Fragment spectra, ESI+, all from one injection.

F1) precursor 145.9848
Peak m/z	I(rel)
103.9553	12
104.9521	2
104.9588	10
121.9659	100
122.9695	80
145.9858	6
Likely inorganic or metal-containing ion. Confidence 0.80. tR 374 s.

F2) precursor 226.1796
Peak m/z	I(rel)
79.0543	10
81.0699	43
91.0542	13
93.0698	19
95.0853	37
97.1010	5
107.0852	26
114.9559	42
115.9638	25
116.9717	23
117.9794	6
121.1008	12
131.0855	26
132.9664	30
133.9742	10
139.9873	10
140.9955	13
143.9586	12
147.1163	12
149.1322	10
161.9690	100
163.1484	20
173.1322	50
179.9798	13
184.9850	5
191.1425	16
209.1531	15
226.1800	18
Best ion formula, uncertain: C13H24NO2+. Confidence 0.88. tR 398 s.
Annotated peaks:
  79.0543: C6H7+ (C7H17NO2 lost)
  81.0699: C6H9+ (C7H15NO2 lost)
  91.0542: C7H7+ (C6H17NO2 lost)
  93.0698: C7H9+ (C6H15NO2 lost)
  95.0853: C7H11+ (C6H13NO2 lost)
  97.1010: C7H13+ (C6H11NO2 lost)
  107.0852: C8H11+ (C5H13NO2 lost)
  121.1008: C9H13+ (C4H11NO2 lost)
  131.0855: C10H11+ (C3H13NO2 lost)
  147.1163: C11H15+ (C2H9NO2 lost)
  149.1322: C11H17+ (C2H7NO2 lost)
  163.1484: C12H19+ (CH5NO2 lost)
  173.1322: C13H17+ (2 H2O + NH3 lost)
  191.1425: C13H19O+ (H2O + NH3 lost)
  209.1531: C13H21O2+ (NH3 lost)
  226.1800: precursor

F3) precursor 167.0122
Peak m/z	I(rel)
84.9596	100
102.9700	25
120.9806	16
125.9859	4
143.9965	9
Likely inorganic or metal-containing ion. Confidence 0.80. tR 367 s.

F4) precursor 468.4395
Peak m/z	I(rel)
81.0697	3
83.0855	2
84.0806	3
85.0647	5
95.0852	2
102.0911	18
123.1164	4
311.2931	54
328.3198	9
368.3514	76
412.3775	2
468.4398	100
[M+H]+ of C29H57NO3; probably CCCCCCCCCCCCCCCCCC(=O)OCCN1C(C)(C)CC(O)CC1(C)C or a near isomer. Confidence 0.71. tR 394 s.
Structure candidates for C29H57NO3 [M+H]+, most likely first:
  CCCCCCCCCCCCCCCCCC(=O)OCCN1C(C)(C)CC(O)CC1(C)C, p=0.71
  not listed, p=0.29
Annotated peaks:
  81.0697: C6H9+
  85.0647: C5H9O+
  102.0911: C5H12NO+
  123.1164: C9H15+
  311.2931: C20H39O2+ (C9H19NO lost)
  328.3198: C20H42NO2+ (C9H16O lost)
  368.3514: C23H46NO2+ (C6H12O lost)
  468.4398: precursor

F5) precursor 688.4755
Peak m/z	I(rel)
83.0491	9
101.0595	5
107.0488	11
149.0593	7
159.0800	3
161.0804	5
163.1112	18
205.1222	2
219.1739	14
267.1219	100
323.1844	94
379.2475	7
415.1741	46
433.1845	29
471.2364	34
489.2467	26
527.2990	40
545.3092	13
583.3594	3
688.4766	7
Ion C40H66NO8+, likely [M+NH4]+ of C40H62O8; structure open. Likely class: Benzene and substituted derivatives. Confidence 0.73. tR 387 s.
Annotated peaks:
  83.0491: C5H7O+
  101.0595: C5H9O2+
  107.0488: C7H7O+
  149.0593: C9H9O2+
  161.0804: C7H13O4+
  163.1112: C11H15O+
  219.1739: C15H23O+
  267.1219: C14H19O5+
  323.1844: C18H27O5+
  379.2475: C22H35O5+
  433.1845: C23H29O8+
  489.2467: C27H37O8+ (C13H29N lost)
  545.3092: C31H45O8+ (C9H21N lost)
  688.4766: precursor

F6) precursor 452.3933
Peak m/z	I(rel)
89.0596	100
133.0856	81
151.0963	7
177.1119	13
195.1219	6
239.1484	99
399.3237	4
[M+NH4]+ of C24H50O6; probably CCCCCCCCCCCCCCOCCOCCOCCOCCOCCO or a near isomer. Likely class: Organooxygen compounds. Confidence 0.75. tR 383 s.
Structure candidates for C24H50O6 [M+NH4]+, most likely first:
  CCCCCCCCCCCCCCOCCOCCOCCOCCOCCO, p=0.75
  not listed, p=0.25
Annotated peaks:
  151.0963: C6H15O4+
  195.1219: C8H19O5+
  239.1484: C10H23O6+

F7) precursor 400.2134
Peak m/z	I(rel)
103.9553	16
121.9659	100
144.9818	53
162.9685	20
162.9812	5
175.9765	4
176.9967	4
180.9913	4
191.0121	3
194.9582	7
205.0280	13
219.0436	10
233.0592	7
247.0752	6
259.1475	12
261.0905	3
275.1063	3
Ranked ion formulas (unconfirmed): C20H34NO5S+ (59% of fragment height). tR 401 s.

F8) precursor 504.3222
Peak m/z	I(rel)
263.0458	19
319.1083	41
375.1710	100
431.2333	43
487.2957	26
[M+NH4]+ of C29H43O4P; best candidate, uncertain: CC(C)(C)c1cc2c(c(C(C)(C)C)c1)OP(=O)(O)Oc1c(cc(C(C)(C)C)cc1C(C)(C)C)C2. Confidence 0.63. tR 386 s.
Structure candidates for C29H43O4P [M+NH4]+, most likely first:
  CC(C)(C)c1cc2c(c(C(C)(C)C)c1)OP(=O)(O)Oc1c(cc(C(C)(C)C)cc1C(C)(C)C)C2, p=0.63
  not listed, p=0.37
Annotated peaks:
  263.0458: C13H12O4P+
  319.1083: C17H20O4P+ (C12H27N lost)
  375.1710: C21H28O4P+ (C8H19N lost)
  431.2333: C25H36O4P+ (C4H11N lost)
  487.2957: C29H44O4P+ (NH3 lost)

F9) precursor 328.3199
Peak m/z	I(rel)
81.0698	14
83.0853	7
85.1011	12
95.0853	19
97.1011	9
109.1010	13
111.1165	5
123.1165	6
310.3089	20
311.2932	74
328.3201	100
[M+H]+ of C20H41NO2; probably NAE 18:0, CCCCCCCCCCCCCCCCCC(=O)NCCO or a near isomer. Likely class: Organonitrogen compounds. Confidence 0.82. tR 390 s.
Structure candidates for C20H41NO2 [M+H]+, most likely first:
  NAE 18:0, CCCCCCCCCCCCCCCCCC(=O)NCCO, p=0.82
  not listed, p=0.18
Annotated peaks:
  81.0698: C6H9+
  83.0853: C6H11+
  85.1011: C6H13+
  95.0853: C7H11+
  97.1011: C7H13+
  109.1010: C8H13+
  111.1165: C8H15+
  123.1165: C9H15+
  310.3089: C20H40NO+ (H2O lost)
  311.2932: C20H39O2+ (NH3 lost)
  328.3201: precursor

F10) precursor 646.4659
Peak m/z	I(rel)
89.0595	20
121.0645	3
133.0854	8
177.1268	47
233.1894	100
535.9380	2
Ranked ion formulas (unconfirmed): C38H64NO7+ (87% of fragment height). If right, neutral C38H63NO7, [M+H]+. Under C38H64NO7+: fragments: 233.1894 C16H25O+, 177.1268 C12H17O+. tR 397 s.

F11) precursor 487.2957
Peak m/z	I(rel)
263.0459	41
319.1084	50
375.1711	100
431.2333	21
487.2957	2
[M+H]+ of C29H43O4P; best candidate, uncertain: CC(C)(C)c1cc2c(c(C(C)(C)C)c1)OP(=O)(O)Oc1c(cc(C(C)(C)C)cc1C(C)(C)C)C2. Likely class: Organic phosphoric acids and derivatives. Confidence 0.54. tR 375 s.
Structure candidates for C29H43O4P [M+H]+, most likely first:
  CC(C)(C)c1cc2c(c(C(C)(C)C)c1)OP(=O)(O)Oc1c(cc(C(C)(C)C)cc1C(C)(C)C)C2, p=0.54
  CC(C)(C)c1ccc2c(C(C)(C)C)c1Cc1c(C(C)(C)C)ccc(c1C(C)(C)C)OP(=O)(O)O2, p=0.04
  COP1(=O)Oc2c(cc(C(C)(C)C)cc2C(C)(C)C)-c2cc(C(C)(C)C)cc(C(C)(C)C)c2O1, p=0.04
  CC(C)(C)c1cc2c(c(C(C)(C)C)c1)Cc1c(cc(C(C)(C)C)cc1C(C)(C)C)OP(=O)(O)O2, p=0.04
  not listed, p=0.34
Annotated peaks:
  263.0459: C13H12O4P+
  319.1084: C17H20O4P+ (C12H24 lost)
  375.1711: C21H28O4P+ (C8H16 lost)
  431.2333: C25H36O4P+ (C4H8 lost)
  487.2957: precursor

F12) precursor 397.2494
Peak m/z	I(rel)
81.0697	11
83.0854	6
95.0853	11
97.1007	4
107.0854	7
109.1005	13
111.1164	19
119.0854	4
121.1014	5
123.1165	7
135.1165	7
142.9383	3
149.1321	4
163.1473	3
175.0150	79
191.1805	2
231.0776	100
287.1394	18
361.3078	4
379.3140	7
Ranked ion formulas (unconfirmed): C22H38O4P+ (88% of fragment height). If right, neutral C22H37O4P, [M+H]+. Under C22H38O4P+: assigned ions: 287.1394 C14H24O4P+, 231.0776 C10H16O4P+, 175.0150 C6H8O4P+, 135.1165 C10H15+, 123.1165 C9H15+, 121.1014 C9H13+, 111.1164 C8H15+, 109.1005 C8H13+, 107.0854 C8H11+, 95.0853 C7H11+, 83.0854 C6H11+, 81.0697 C6H9+. tR 367 s.

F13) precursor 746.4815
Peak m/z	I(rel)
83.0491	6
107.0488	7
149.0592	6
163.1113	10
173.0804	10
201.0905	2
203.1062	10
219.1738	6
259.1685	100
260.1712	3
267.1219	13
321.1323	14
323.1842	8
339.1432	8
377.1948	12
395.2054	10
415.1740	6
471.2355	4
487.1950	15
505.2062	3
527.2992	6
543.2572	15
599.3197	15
Ion C42H68NO10+, likely [M+NH4]+ of C42H64O10; structure open. Confidence 0.87. tR 385 s.
Structure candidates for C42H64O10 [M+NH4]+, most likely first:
  CC(C)(C)c1cc(CCC(=O)OCC(CO)(COC(=O)CCO)COC(=O)CCc2cc(C(C)(C)C)c(O)c(C(C)(C)C)c2)cc(C(C)(C)C)c1O (in silico), p=0.06
  CC(C)(C)c1cc(CCC(=O)OCC(CO)(COCCC(=O)O)COC(=O)CCc2cc(C(C)(C)C)c(O)c(C(C)(C)C)c2)cc(C(C)(C)C)c1O (in silico), p=0.06
  not listed, p=0.88
Annotated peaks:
  83.0491: C5H7O+
  107.0488: C7H7O+
  149.0592: C9H9O2+
  163.1113: C11H15O+
  173.0804: C8H13O4+
  203.1062: C13H15O2+
  219.1738: C15H23O+
  259.1685: C17H23O2+
  267.1219: C14H19O5+
  321.1323: C17H21O6+
  323.1842: C18H27O5+
  339.1432: C17H23O7+
  377.1948: C21H29O6+
  395.2054: C21H31O7+
  415.1740: C23H27O7+
  471.2355: C27H35O7+
  527.2992: C31H43O7+

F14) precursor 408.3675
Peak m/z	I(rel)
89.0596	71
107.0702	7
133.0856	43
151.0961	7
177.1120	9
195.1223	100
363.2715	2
[M+NH4]+ of C22H46O5; a weak lead is 2-[2-[2-(2-tetradecoxyethoxy)ethoxy]ethoxy]ethanol, CCCCCCCCCCCCCCOCCOCCOCCOCCO or something close to it. Likely class: Organooxygen compounds. Confidence 0.64. tR 384 s.
Structure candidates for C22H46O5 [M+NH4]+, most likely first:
  2-[2-[2-(2-tetradecoxyethoxy)ethoxy]ethoxy]ethanol, CCCCCCCCCCCCCCOCCOCCOCCOCCO, p=0.64
  not listed, p=0.36
Annotated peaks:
  107.0702: C4H11O3+
  151.0961: C6H15O4+
  195.1223: C8H19O5+

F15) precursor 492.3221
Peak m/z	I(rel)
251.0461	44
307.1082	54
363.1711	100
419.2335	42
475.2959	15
[M+NH4]+ of C28H43O4P; best candidate, uncertain: bis(2,4-ditert-butylphenyl) hydrogen phosphate, CC(C)(C)c1ccc(OP(=O)(O)Oc2ccc(C(C)(C)C)cc2C(C)(C)C)c(C(C)(C)C)c1. Likely class: Organic phosphoric acids and derivatives. Confidence 0.64. tR 382 s.
Structure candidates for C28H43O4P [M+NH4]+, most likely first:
  bis(2,4-ditert-butylphenyl) hydrogen phosphate, CC(C)(C)c1ccc(OP(=O)(O)Oc2ccc(C(C)(C)C)cc2C(C)(C)C)c(C(C)(C)C)c1, p=0.64
  bis(2,6-ditert-butylphenyl) hydrogen phosphate, CC(C)(C)c1cccc(C(C)(C)C)c1OP(=O)(O)Oc1c(C(C)(C)C)cccc1C(C)(C)C, p=0.04
  bis(3,5-ditert-butylphenyl) hydrogen phosphate, CC(C)(C)c1cc(OP(=O)(O)Oc2cc(C(C)(C)C)cc(C(C)(C)C)c2)cc(C(C)(C)C)c1, p=0.03
  not listed, p=0.29
Annotated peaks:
  251.0461: C12H12O4P+
  307.1082: C16H20O4P+ (C12H27N lost)
  363.1711: C20H28O4P+ (C8H19N lost)
  419.2335: C24H36O4P+ (C4H11N lost)
  475.2959: C28H44O4P+ (NH3 lost)

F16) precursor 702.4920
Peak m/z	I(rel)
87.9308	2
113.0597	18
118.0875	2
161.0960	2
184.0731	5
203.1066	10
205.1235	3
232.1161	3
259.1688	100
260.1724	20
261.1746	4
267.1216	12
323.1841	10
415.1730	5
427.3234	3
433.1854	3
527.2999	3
Ion C41H68NO8+, likely [M+NH4]+ of C41H64O8; structure open. A better scan would help confirm this. Confidence 0.75. tR 389 s.
Annotated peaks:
  113.0597: C6H9O2+
  203.1066: C13H15O2+
  259.1688: C17H23O2+
  267.1216: C14H19O5+
  323.1841: C18H27O5+

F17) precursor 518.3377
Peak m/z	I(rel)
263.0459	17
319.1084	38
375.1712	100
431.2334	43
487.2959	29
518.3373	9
Neutral losses: CH5N to 487.2959. Ranked ion formulas (unconfirmed): C30H49NO4P+ (97% of fragment height). tR 381 s.

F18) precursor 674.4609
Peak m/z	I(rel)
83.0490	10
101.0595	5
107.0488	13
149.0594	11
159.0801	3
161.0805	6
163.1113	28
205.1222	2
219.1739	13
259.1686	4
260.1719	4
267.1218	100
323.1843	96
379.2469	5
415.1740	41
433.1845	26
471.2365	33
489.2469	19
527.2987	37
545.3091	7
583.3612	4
Likely CC(C)(C)c1cc(CCC(=O)OCC(CO)(CO)COC(=O)CCc2cc(C(C)(C)C)c(O)c(C(C)(C)C)c2)cc(C(C)(C)C)c1O (C39H60O8, [M+NH4]+). Confidence 0.77. tR 388 s.
Structure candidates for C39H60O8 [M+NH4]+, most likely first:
  CC(C)(C)c1cc(CCC(=O)OCC(CO)(CO)COC(=O)CCc2cc(C(C)(C)C)c(O)c(C(C)(C)C)c2)cc(C(C)(C)C)c1O, p=0.77
  not listed, p=0.23
Annotated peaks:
  83.0490: C5H7O+
  101.0595: C5H9O2+
  107.0488: C7H7O+ hydroxybenzyl
  149.0594: C9H9O2+
  161.0805: C7H13O4+
  163.1113: C11H15O+
  219.1739: C15H23O+ (piece *Cc1cc(C(C)(C)C)c(O)c(C(C)(C)C)c1)
  259.1686: C17H23O2+
  267.1218: C14H19O5+
  323.1843: C18H27O5+
  379.2469: C22H35O5+
  433.1845: C23H29O8+
  489.2469: C27H37O8+ (C12H27N lost)
  545.3091: C31H45O8+ (C8H19N lost)

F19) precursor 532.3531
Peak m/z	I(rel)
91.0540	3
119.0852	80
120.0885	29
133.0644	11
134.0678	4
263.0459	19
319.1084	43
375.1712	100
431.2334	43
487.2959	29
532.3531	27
Neutral losses: C2H7N to 487.2959. Low-mass fragments fit 119.0852 C9H11+. tR 387 s.

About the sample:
Source: Homo sapiens
Acquired on: Q Exactive
Study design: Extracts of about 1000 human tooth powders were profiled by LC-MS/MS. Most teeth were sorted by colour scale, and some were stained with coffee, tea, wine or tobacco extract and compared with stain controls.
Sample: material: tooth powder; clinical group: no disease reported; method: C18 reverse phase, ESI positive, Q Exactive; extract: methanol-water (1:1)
Project: phase2 1000 teeth
MassIVE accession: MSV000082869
